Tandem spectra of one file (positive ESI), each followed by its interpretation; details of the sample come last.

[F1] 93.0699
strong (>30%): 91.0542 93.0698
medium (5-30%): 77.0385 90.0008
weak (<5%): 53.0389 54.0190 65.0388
The ion is C7H9+.

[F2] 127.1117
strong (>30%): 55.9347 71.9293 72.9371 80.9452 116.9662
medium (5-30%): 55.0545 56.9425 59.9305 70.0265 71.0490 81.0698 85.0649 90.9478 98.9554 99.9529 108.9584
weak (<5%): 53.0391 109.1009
Ion C8H15O+, likely [M+H]+ of C8H14O; structure open. Some main peaks are unassigned, so the spectrum may be mixed.

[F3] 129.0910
strong (>30%): 55.0546 [C4H7+ (C3H6O2 lost)] 55.9348
medium (5-30%): 83.0495 [C5H7O+ (C2H6O lost)] 95.8555 101.0599 [C5H9O2+ (C2H4 lost)]
Ion C7H13O2+, likely [M+H]+ of C7H12O2; structure open. (p = 0.86).
Ranked candidates for C7H12O2 [M+H]+: Ethyl 2-methylbut-2-enoate, CC=C(C)C(=O)OCC: 0.37; Ethyl 4-pentenoate, C=CCCC(=O)OCC: 0.29; 4-ethoxypent-3-enal, CCOC(C)=CCC=O: 0.05; something else: 0.29

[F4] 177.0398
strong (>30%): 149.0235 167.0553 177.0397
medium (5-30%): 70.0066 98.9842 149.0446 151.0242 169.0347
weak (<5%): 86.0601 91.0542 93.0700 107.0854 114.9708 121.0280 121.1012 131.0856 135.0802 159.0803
Neutral losses: CO to 149.0446. By mass alone: 149.0446 C5H9O5+.

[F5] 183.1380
strong (>30%): 55.0546 [C4H7+] 71.0493 [C4H7O+] 79.0543 [C6H7+] 81.0699 [C6H9+] 95.0857 [C7H11+ (C4H8O2 lost)] 99.0441 [C5H7O2+ (C6H12 lost)] 101.0599 [C5H9O2+ (C6H10 lost)] 105.0335 107.0856 [C8H11+ (C3H8O2 lost)] 123.0804 [C8H11O+ (C3H8O lost)] 125.0959 [C8H13O+ (C3H6O lost)] 137.0961 [C9H13O+ (C2H6O lost)] 141.0909 [C8H13O2+ (C3H6 lost)] 147.1168 [C11H15+ (2 H2O lost)] 165.0912
medium (5-30%): 83.0493 [C5H7O+] 119.0856 [C9H11+ (C2H8O2 lost)] 155.9752
Ion C11H19O2+, likely [M+H]+ of C11H18O2; structure open. (p = 0.77).

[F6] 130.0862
strong (>30%): 84.0807 [C5H10N+ (CH2O2 lost)]
medium (5-30%): 69.8850 84.0442 [C4H6NO+ (C2H6O lost)] 130.0860 [C6H12NO2+ (precursor)]
weak (<5%): 70.0650 71.0490
[M+H]+ of C6H11NO2; best candidate, uncertain: Pipecolic acid, O=C(O)C1CCCCN1. Likely class: Carboxylic acids and derivatives. (p = 0.61).
Ranked candidates for C6H11NO2 [M+H]+: Pipecolic acid, O=C(O)C1CCCCN1: 0.61; something else: 0.39

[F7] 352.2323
strong (>30%): 97.0648 [C6H9O+] 101.0595 [C5H9O2+] 113.0593 [C6H9O2+] 194.1172 195.1038
medium (5-30%): 95.0855 [C7H11+] 99.0444 [C5H7O2+] 120.0958 123.0803 [C8H11O+] 133.9200 226.7685 228.0558 304.7215
Ion formula probably C16H34NO7+. (p = 0.55).

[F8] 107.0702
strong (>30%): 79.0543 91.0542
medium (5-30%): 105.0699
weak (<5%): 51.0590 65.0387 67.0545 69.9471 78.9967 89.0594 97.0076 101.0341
Ion formula probably C4H11O3+. This spectrum alone may not be enough to confirm it. Some main peaks are unassigned, so the spectrum may be mixed.

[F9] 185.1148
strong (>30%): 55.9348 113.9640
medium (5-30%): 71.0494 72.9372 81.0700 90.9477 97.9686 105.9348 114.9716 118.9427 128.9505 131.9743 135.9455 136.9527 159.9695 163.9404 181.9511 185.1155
Unknown.

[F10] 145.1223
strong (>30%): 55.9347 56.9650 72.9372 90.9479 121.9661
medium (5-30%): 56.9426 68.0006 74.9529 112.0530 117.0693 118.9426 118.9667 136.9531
Ion formula probably C8H17O2+. Some main peaks are unassigned, so the spectrum may be mixed.

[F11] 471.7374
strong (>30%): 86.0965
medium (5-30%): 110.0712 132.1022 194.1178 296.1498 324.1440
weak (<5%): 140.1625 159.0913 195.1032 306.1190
By mass alone: 132.1022 C6H14NO2+, 110.0712 C5H8N3+, 86.0965 C5H12N+. Possible markers: 110.0712 (histidine immonium), 86.0965 (leucine or isoleucine immonium).

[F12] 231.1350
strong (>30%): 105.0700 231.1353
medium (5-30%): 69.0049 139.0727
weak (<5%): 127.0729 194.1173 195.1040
[M+H]+ of C11H14N6; best candidate, uncertain: 2-N-[(2-methylphenyl)methyl]-1,3,5-triazine-2,4,6-triamine, Cc1ccccc1CNc1nc(N)nc(N)n1. Likely class: Benzene and substituted derivatives. (p = 0.50).
Ranked candidates for C11H14N6 [M+H]+: 2-N-[(2-methylphenyl)methyl]-1,3,5-triazine-2,4,6-triamine, Cc1ccccc1CNc1nc(N)nc(N)n1: 0.50; 2-N-[(4-methylphenyl)methyl]-1,3,5-triazine-2,4,6-triamine, Cc1ccc(CNc2nc(N)nc(N)n2)cc1: 0.04; something else: 0.46

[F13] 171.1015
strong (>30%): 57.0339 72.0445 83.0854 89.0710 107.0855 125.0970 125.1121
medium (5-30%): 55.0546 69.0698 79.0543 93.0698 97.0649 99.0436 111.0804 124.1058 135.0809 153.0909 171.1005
Ion C9H15O3+, likely [M+H]+ of C9H14O3; structure open.

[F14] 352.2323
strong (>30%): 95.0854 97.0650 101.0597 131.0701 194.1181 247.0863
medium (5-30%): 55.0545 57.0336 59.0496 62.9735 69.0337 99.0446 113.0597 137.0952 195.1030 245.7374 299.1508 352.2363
By mass alone: 131.0701 C6H11O3+, 113.0597 C6H9O2+, 101.0597 C5H9O2+, 99.0446 C5H7O2+, 97.0650 C6H9O+, 95.0854 C7H11+, 69.0337 C4H5O+, 59.0496 C3H7O+, 57.0336 C3H5O+, 55.0545 C4H7+. Formula candidates: C16H34NO7+ 0.41.

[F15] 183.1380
strong (>30%): 55.0547 [C4H7+] 57.0339 [C3H5O+] 67.0546 [C5H7+] 71.0492 [C4H7O+] 81.0700 [C6H9+] 85.0649 [C5H9O+ (C6H10O lost)] 95.0857 [C7H11+ (C4H8O2 lost)] 105.0336 111.0442 [C6H7O2+ (C5H12 lost)] 111.0805 [C7H11O+ (C4H8O lost)] 113.9641 123.1171 [C9H15+ (C2H4O2 lost)] 125.0598 [C7H9O2+ (C4H10 lost)] 125.0962 [C8H13O+ (C3H6O lost)] 132.9590 155.9749 165.1275 [C11H17O+ (H2O lost)] 177.9562
Ion C11H19O2+, likely [M+H]+ of C11H18O2; structure open. (p = 0.82).
